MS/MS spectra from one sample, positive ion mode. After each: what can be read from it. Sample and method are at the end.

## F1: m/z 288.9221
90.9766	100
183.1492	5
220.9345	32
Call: Reads as inorganic or metal-containing ion. It comes off at 2.0 min.

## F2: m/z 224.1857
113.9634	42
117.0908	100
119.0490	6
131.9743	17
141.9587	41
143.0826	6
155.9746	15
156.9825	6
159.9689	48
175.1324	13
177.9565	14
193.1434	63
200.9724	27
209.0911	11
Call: C10H26NO4+; most likely C10H22O4 as [M+NH4]+. No structure assigned. It comes off at 2.1 min.

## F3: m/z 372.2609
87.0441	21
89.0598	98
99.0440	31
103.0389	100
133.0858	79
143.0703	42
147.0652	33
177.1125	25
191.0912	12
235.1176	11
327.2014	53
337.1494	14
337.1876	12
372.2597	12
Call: C16H38NO8+; most likely C16H34O8 as [M+NH4]+. No structure assigned. It comes off at 2.2 min.
Structure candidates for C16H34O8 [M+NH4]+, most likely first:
CCOCCOCCOCCOCCOCCOCCOCCO 0.13
none of these 0.87
Fragment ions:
m/z 87.0441 C4H7O2+
m/z 89.0598 C4H9O2+
m/z 99.0440 C5H7O2+
m/z 103.0389 C4H7O3+
m/z 133.0858 C6H13O3+
m/z 143.0703 C7H11O3+
m/z 147.0652 C6H11O4+
m/z 177.1125 C8H17O4+
m/z 191.0912 C8H15O5+
m/z 327.2014 C14H31O8+ (C2H7N lost)
m/z 372.2597 precursor

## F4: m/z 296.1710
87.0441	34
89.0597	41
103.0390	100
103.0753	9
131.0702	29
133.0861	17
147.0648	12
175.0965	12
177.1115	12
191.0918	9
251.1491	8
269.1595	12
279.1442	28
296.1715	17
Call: Tentatively 1,4,7,10,13,16-hexaoxacyclooctadecan-2-one, O=C1COCCOCCOCCOCCOCCO1 (C12H22O7, [M+NH4]+). It comes off at 2.2 min.
Structure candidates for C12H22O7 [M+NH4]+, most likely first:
1,4,7,10,13,16-hexaoxacyclooctadecan-2-one, O=C1COCCOCCOCCOCCOCCO1 0.66
none of these 0.34
Fragment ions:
m/z 87.0441 C4H7O2+
m/z 89.0597 C4H9O2+
m/z 103.0390 C4H7O3+
m/z 103.0753 C5H11O2+
m/z 131.0702 C6H11O3+
m/z 133.0861 C6H13O3+
m/z 147.0648 C6H11O4+
m/z 175.0965 C8H15O4+
m/z 177.1115 C8H17O4+
m/z 191.0918 C8H15O5+
m/z 251.1491 C11H23O6+ (CH3NO lost)
m/z 269.1595 C11H25O7+ (HCN lost)
m/z 279.1442 C12H23O7+ (NH3 lost)
m/z 296.1715 precursor

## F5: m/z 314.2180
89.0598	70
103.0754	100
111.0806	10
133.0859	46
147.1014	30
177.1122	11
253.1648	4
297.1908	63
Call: [M+NH4]+ of C13H28O7, probably hexaethylene glycol monomethyl ether, COCCOCCOCCOCCOCCOCCO. Likely class: Organooxygen compounds. It comes off at 2.3 min.
Structure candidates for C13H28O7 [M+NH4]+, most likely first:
hexaethylene glycol monomethyl ether, COCCOCCOCCOCCOCCOCCO 0.80
none of these 0.20
Fragment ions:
m/z 89.0598 C4H9O2+
m/z 103.0754 C5H11O2+ from *CCOCCOC
m/z 111.0806 C7H11O+
m/z 133.0859 C6H13O3+
m/z 147.1014 C7H15O3+ from *CCOCCOCCOC
m/z 297.1908 C13H29O7+ (NH3 lost)

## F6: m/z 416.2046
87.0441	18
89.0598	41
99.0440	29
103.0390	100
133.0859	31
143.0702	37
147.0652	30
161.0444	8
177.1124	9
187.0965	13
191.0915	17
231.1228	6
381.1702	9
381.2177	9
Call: Small ions: 143.0702 C7H11O3+, 133.0859 C6H13O3+, 103.0390 C4H7O3+, 99.0440 C5H7O2+, 89.0598 C4H9O2+, 87.0441 C4H7O2+. Commonly read as 133.0859 (polyethylene glycol unit), 89.0598 (polyethylene glycol unit), though other structures fit. Candidate ion formulas, none certain: C21H31NNaO6+ 0.15. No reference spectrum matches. It comes off at 2.3 min.

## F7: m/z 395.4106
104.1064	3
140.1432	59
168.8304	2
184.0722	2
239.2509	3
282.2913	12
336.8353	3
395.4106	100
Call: [M+H]+ of C24H50N4, probably HALS: 61260-55-7, CC1(C)CC(NCCCCCCNC2CC(C)(C)NC(C)(C)C2)CC(C)(C)N1. It comes off at 2.3 min.
Structure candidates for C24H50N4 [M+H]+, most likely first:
HALS: 61260-55-7, CC1(C)CC(NCCCCCCNC2CC(C)(C)NC(C)(C)C2)CC(C)(C)N1 0.73
CC1NC(C)(C)CC(NCCCCCCNC2CC(C)(C)NC(C)C2C)C1C 0.05
none of these 0.22
Fragment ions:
m/z 140.1432 C9H18N+ from *C1CC(C)(C)NC(C)(C)C1
m/z 282.2913 C17H36N3+
m/z 395.4106 precursor

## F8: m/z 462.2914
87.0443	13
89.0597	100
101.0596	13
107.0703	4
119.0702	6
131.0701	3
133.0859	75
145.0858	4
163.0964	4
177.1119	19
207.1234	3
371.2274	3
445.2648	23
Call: Tentatively OCCOCCOCCOCCOCCOCCOCCOCCOCCOCO or a related isomer (C19H40O11, [M+NH4]+). It comes off at 2.3 min.
Structure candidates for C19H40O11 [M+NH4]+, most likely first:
OCCOCCOCCOCCOCCOCCOCCOCCOCC(O)CO (in silico) 0.08
OCCOCCOCCOCCOCCOCCOCCOCCOCCOCO 0.03
none of these 0.89
Fragment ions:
m/z 87.0443 C4H7O2+
m/z 89.0597 C4H9O2+
m/z 101.0596 C5H9O2+
m/z 119.0702 C5H11O3+
m/z 133.0859 C6H13O3+
m/z 177.1119 C8H17O4+
m/z 445.2648 C19H41O11+ (NH3 lost)

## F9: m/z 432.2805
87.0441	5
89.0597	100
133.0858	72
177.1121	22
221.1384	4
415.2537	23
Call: [M+NH4]+ of C18H38O10, probably Nonaethylene glycol, OCCOCCOCCOCCOCCOCCOCCOCCOCCO. Likely class: Organooxygen compounds. It comes off at 2.4 min.
Structure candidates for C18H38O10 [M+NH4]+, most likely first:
Nonaethylene glycol, OCCOCCOCCOCCOCCOCCOCCOCCOCCO 0.88
none of these 0.12
Fragment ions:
m/z 87.0441 C4H7O2+
m/z 89.0597 C4H9O2+ from *CCOCCO
m/z 133.0858 C6H13O3+ from *CCOCCOCCO
m/z 177.1121 C8H17O4+ from *CCOCCOCCOCCO
m/z 415.2537 C18H39O10+ (NH3 lost)

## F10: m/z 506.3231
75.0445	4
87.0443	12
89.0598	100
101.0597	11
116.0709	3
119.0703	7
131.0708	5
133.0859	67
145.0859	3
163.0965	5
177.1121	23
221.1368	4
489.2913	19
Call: Small ions: 133.0859 C6H13O3+, 131.0708 C6H11O3+, 119.0703 C5H11O3+, 101.0597 C5H9O2+, 89.0598 C4H9O2+, 87.0443 C4H7O2+. Commonly read as 133.0859 (polyethylene glycol unit), 89.0598 (polyethylene glycol unit), though other structures fit. Candidate ion formulas, none certain: C27H44N3O6+ 0.28; C25H49NO7P+ 0.15. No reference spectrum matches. It comes off at 2.4 min.

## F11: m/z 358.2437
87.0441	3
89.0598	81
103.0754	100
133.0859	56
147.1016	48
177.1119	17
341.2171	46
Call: [M+NH4]+ of C15H32O8, probably COCCOCCOCCOCCOCCOCCOCCO. Likely class: Organooxygen compounds. It comes off at 2.4 min.
Structure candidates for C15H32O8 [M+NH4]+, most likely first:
COCCOCCOCCOCCOCCOCCOCCO 0.76
none of these 0.24
Fragment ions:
m/z 89.0598 C4H9O2+
m/z 103.0754 C5H11O2+ from *CCOCCOC
m/z 133.0859 C6H13O3+
m/z 147.1016 C7H15O3+ from *CCOCCOCCOC
m/z 177.1119 C8H17O4+
m/z 341.2171 C15H33O8+ (NH3 lost)

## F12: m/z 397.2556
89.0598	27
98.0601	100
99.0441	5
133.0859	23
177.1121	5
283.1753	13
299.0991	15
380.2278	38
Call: Precursor loses NH3 to 380.2278. Small ions: 133.0859 C6H13O3+, 98.0601 C5H8NO+, 89.0598 C4H9O2+. Commonly read as 133.0859 (polyethylene glycol unit), 89.0598 (polyethylene glycol unit), though other structures fit. Candidate ion formulas, none certain: C17H37N2O8+ 0.30. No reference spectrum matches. It comes off at 2.4 min.

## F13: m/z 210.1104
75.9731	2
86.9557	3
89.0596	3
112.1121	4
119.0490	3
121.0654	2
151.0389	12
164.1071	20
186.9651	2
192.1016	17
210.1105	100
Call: Ion formula C9H17NNaO3+; adduct and structure open. Another ion of the same compound would help confirm this. It comes off at 2.5 min.

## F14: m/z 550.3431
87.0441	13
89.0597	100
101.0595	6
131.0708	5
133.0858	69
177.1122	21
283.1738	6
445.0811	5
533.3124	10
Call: Tentatively OCCOCCOCCOCC(COCCOCCO)(COCCOCCO)COCCOCCO or a related isomer (C23H48O13, [M+NH4]+). It comes off at 2.5 min.
Fragment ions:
m/z 87.0441 C4H7O2+
m/z 89.0597 C4H9O2+
m/z 101.0595 C5H9O2+
m/z 131.0708 C6H11O3+
m/z 133.0858 C6H13O3+
m/z 177.1122 C8H17O4+

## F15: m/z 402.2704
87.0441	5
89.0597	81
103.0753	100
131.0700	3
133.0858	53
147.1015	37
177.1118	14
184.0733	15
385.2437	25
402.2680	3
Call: [M+NH4]+ of C17H36O9, probably COCCOCCOCCOCCOCCOCCOCCOCCO. Likely class: Organooxygen compounds. It comes off at 2.5 min.
Structure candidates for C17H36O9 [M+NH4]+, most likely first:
COCCOCCOCCOCCOCCOCCOCCOCCO 0.76
none of these 0.24
Fragment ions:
m/z 87.0441 C4H7O2+
m/z 89.0597 C4H9O2+
m/z 103.0753 C5H11O2+ from *CCOCCOC
m/z 133.0858 C6H13O3+
m/z 147.1015 C7H15O3+ from *CCOCCOCCOC
m/z 177.1118 C8H17O4+
m/z 385.2437 C17H37O9+ (NH3 lost)
m/z 402.2680 precursor

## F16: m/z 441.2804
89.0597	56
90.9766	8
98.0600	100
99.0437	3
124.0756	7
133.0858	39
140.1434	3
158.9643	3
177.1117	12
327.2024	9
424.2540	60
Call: Precursor loses NH3 to 424.2540. Candidate ion formulas, none certain: C19H41N2O9+ 0.65. Under C19H41N2O9+: fragment formulas: 424.2540 C19H38NO9+, 327.2024 C14H31O8+, 177.1117 C8H17O4+, 133.0858 C6H13O3+, 124.0756 C7H10NO+, 98.0600 C5H8NO+, 89.0597 C4H9O2+. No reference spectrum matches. It comes off at 2.5 min.

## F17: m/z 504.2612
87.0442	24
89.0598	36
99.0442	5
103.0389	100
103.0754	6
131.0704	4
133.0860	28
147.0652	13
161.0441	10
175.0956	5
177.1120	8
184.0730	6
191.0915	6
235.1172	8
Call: Small ions: 133.0860 C6H13O3+, 103.0754 C5H11O2+, 103.0389 C4H7O3+, 99.0442 C5H7O2+, 89.0598 C4H9O2+, 87.0442 C4H7O2+. Commonly read as 133.0860 (polyethylene glycol unit), 89.0598 (polyethylene glycol unit), though other structures fit. Candidate ion formulas, none certain: C27H38NO8+ 0.28; C24H42NO8S+ 0.18. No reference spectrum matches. It comes off at 2.6 min.

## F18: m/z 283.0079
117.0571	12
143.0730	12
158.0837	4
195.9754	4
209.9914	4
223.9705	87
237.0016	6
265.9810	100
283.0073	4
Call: Tentatively 5-Bromo-tryptophan, NC(Cc1c[nH]c2ccc(Br)cc12)C(=O)O or a related isomer (C11H11BrN2O2, [M+H]+). Likely class: Indoles and derivatives. It comes off at 2.6 min.
Structure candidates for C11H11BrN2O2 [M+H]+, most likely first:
5-Bromo-tryptophan, NC(Cc1c[nH]c2ccc(Br)cc12)C(=O)O 0.22
2-amino-3-(6-bromo-1H-indol-3-yl)propanoic acid, NC(Cc1c[nH]c2cc(Br)ccc12)C(=O)O 0.18
none of these 0.60
Fragment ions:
m/z 117.0571 C8H7N+•
m/z 143.0730 C10H9N+•
m/z 223.9705 C9H7BrNO+ (C2H5NO lost)
m/z 237.0016 C10H10BrN2+ (CH2O2 lost)
m/z 265.9810 C11H9BrNO2+ (NH3 lost)
m/z 283.0073 precursor

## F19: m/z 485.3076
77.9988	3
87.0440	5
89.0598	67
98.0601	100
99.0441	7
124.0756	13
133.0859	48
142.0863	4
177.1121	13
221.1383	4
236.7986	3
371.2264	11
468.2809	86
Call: Precursor loses NH3 to 468.2809. Candidate ion formulas, none certain: C21H45N2O10+ 0.65. Under C21H45N2O10+: main product ions: 468.2809 C21H42NO10+, 371.2264 C16H35O9+, 177.1121 C8H17O4+, 133.0859 C6H13O3+, 124.0756 C7H10NO+, 99.0441 C5H7O2+, 98.0601 C5H8NO+, 89.0598 C4H9O2+, 87.0440 C4H7O2+. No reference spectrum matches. It comes off at 2.6 min.

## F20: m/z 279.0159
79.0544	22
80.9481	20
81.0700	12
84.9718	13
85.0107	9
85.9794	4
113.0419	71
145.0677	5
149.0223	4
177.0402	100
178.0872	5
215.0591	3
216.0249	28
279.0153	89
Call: Small ions: 81.0700 C6H9+, 79.0544 C6H7+. No confident formula. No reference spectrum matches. It comes off at 2.6 min.

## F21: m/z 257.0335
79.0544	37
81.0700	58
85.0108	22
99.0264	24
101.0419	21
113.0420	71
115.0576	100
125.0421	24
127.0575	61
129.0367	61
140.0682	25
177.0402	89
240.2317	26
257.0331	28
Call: Small ions: 81.0700 C6H9+, 79.0544 C6H7+. Candidate ion formulas, none certain: C7H13O8S+ 0.19. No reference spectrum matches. It comes off at 2.6 min.

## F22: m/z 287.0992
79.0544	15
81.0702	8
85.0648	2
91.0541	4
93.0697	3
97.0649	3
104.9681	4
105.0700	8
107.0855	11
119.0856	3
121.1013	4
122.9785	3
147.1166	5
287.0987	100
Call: Small ions: 121.1013 C9H13+, 119.0856 C9H11+, 107.0855 C8H11+, 105.0700 C8H9+, 97.0649 C6H9O+, 93.0697 C7H9+, 91.0541 C7H7+, 85.0648 C5H9O+, 81.0702 C6H9+, 79.0544 C6H7+. Commonly read as 91.0541 (benzyl or tropylium), though other structures fit. Candidate ion formulas, none certain: C10H15N4O6+ 0.20. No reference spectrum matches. It comes off at 2.7 min.

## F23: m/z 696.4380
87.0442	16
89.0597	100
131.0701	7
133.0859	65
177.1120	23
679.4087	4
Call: [M+NH4]+ of C30H62O16, probably HO-PEG15-OH, OCCOCCOCCOCCOCCOCCOCCOCCOCCOCCOCCOCCOCCOCCOCCO. Likely class: Organooxygen compounds. It comes off at 2.8 min.
Structure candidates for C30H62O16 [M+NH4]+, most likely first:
HO-PEG15-OH, OCCOCCOCCOCCOCCOCCOCCOCCOCCOCCOCCOCCOCCOCCOCCO 0.89
none of these 0.11
Fragment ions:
m/z 87.0442 C4H7O2+
m/z 89.0597 C4H9O2+ from *CCOCCO
m/z 131.0701 C6H11O3+
m/z 133.0859 C6H13O3+ from *CCOCCOCCO
m/z 177.1120 C8H17O4+ from *CCOCCOCCOCCO
m/z 679.4087 C30H63O16+ (NH3 lost)

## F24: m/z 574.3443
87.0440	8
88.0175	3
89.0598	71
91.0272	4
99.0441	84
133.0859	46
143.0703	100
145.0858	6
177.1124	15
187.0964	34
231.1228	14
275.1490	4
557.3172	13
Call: C25H52NO13+; most likely C25H48O13 as [M+NH4]+. No structure assigned. It comes off at 2.8 min.
Structure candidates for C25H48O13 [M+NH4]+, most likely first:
C=CC(=O)OCCOCCOCCOCCOCCOCCOCCOCCOCCOCCOCCO 0.20
CC(=O)CCC(=O)OCCOCCOCCOCCOCCOCCOCCOCCOCCOCCO (in silico) 0.13
none of these 0.67
Fragment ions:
m/z 87.0440 C4H7O2+
m/z 89.0598 C4H9O2+
m/z 99.0441 C5H7O2+
m/z 133.0859 C6H13O3+
m/z 143.0703 C7H11O3+
m/z 145.0858 C7H13O3+
m/z 177.1124 C8H17O4+
m/z 187.0964 C9H15O4+
m/z 231.1228 C11H19O5+
m/z 275.1490 C13H23O6+
m/z 557.3172 C25H49O13+ (NH3 lost)

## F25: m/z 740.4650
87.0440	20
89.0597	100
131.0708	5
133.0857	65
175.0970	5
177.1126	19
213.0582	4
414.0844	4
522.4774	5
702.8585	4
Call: [M+NH4]+ of C32H66O17, probably HO-PEG16-OH, OCCOCCOCCOCCOCCOCCOCCOCCOCCOCCOCCOCCOCCOCCOCCOCCO. Likely class: Organooxygen compounds. It comes off at 2.8 min.
Structure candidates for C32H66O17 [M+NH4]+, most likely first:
HO-PEG16-OH, OCCOCCOCCOCCOCCOCCOCCOCCOCCOCCOCCOCCOCCOCCOCCOCCO 0.83
none of these 0.17
Fragment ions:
m/z 87.0440 C4H7O2+
m/z 89.0597 C4H9O2+ from *CCOCCO
m/z 131.0708 C6H11O3+
m/z 133.0857 C6H13O3+ from *CCOCCOCCO
m/z 175.0970 C8H15O4+
m/z 177.1126 C8H17O4+ from *CCOCCOCCOCCO

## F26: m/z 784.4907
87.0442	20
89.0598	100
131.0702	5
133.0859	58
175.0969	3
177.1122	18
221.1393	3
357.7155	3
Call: [M+NH4]+ of C34H70O18, probably HO-PEG17-OH, OCCOCCOCCOCCOCCOCCOCCOCCOCCOCCOCCOCCOCCOCCOCCOCCOCCO. Likely class: Organooxygen compounds. It comes off at 2.8 min.
Structure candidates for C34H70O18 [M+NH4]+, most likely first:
HO-PEG17-OH, OCCOCCOCCOCCOCCOCCOCCOCCOCCOCCOCCOCCOCCOCCOCCOCCOCCO 0.87
none of these 0.13
Fragment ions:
m/z 87.0442 C4H7O2+
m/z 89.0598 C4H9O2+ from *CCOCCO
m/z 131.0702 C6H11O3+
m/z 133.0859 C6H13O3+ from *CCOCCOCCO
m/z 177.1122 C8H17O4+ from *CCOCCOCCOCCO

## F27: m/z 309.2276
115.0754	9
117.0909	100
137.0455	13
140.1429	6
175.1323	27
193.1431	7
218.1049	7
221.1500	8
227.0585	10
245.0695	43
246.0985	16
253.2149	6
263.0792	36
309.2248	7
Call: C15H33O6+; most likely C15H32O6 as [M+H]+. No structure assigned. Likely class: Organooxygen compounds. A better scan would help confirm this. It comes off at 2.9 min.
Structure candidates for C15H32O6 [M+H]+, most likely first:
PPG (5), CC(O)COC(C)COC(C)COC(C)COC(C)CO 0.15
OCCCOCCCOCCCOCCCOCCCO 0.13
CC(O)COCC(C)OC(C)COCC(C)OC(C)CO 0.05
none of these 0.67
Fragment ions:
m/z 115.0754 C6H11O2+
m/z 117.0909 C6H13O2+
m/z 175.1323 C9H19O3+
m/z 193.1431 C9H21O4+
m/z 309.2248 precursor

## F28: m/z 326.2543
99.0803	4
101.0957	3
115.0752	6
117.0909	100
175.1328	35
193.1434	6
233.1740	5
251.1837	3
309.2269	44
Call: Tentatively PPG (5), CC(O)COC(C)COC(C)COC(C)COC(C)CO or a related isomer (C15H32O6, [M+NH4]+). Likely class: Organooxygen compounds. It comes off at 3.0 min.
Structure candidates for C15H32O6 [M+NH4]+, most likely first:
PPG (5), CC(O)COC(C)COC(C)COC(C)COC(C)CO 0.33
OCCCOCCCOCCCOCCCOCCCO 0.22
CC(O)COCC(C)OCC(C)OCC(C)OCC(C)O (in silico) 0.06
CC(O)COC(C)COCC(C)OCC(C)OCC(C)O 0.04
CC(O)COCC(C)OC(C)COCC(C)OC(C)CO 0.03
none of these 0.32
Fragment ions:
m/z 99.0803 C6H11O+
m/z 115.0752 C6H11O2+
m/z 117.0909 C6H13O2+
m/z 175.1328 C9H19O3+
m/z 193.1434 C9H21O4+
m/z 233.1740 C12H25O4+ (C3H11NO2 lost)
m/z 309.2269 C15H33O6+ (NH3 lost)

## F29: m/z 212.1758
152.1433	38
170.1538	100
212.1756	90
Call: C11H22N3O+; most likely C11H21N3O as [M+H]+. No structure assigned. It comes off at 3.0 min.
Fragment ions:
m/z 152.1433 C10H18N+ (CH4N2O lost)
m/z 170.1538 C10H20NO+ (CH2N2 lost)
m/z 212.1756 precursor

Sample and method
Organism: Tunicata
Acquired on: Q Exactive
Preparation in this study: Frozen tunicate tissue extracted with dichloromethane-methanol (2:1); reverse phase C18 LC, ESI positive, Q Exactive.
Strain: Didemnum sp - Yellow
Method: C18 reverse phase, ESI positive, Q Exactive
Material: tunicate tissue
Extract: dichloromethane-methanol (2:1)
Dataset: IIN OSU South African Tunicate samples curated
